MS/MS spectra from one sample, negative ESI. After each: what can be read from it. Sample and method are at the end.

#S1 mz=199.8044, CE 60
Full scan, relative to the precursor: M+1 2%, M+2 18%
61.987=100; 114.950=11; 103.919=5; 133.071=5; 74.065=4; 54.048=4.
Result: Likely inorganic or metal-containing ion. A better scan would help confirm this. Observed at 0.8 min.

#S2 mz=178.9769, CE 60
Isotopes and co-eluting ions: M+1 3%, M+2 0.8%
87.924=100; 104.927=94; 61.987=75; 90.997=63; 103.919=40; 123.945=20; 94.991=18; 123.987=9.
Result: Likely inorganic or metal-containing ion. Observed at 0.8 min.

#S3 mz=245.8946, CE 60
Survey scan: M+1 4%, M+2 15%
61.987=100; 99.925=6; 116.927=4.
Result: Likely inorganic or metal-containing ion. A better scan would help confirm this. Observed at 0.8 min.

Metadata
Organism or sample type: Rattus norvegicus
Mass spectrometer: Thermo Q Exactive Orbitrap
Dose: 0.07875 g/kg body weight
Treatment: Rhododendron molle extract
Health: CCl4-induced liver fibrosis
Time: 2 weeks
Material: feces
Dataset: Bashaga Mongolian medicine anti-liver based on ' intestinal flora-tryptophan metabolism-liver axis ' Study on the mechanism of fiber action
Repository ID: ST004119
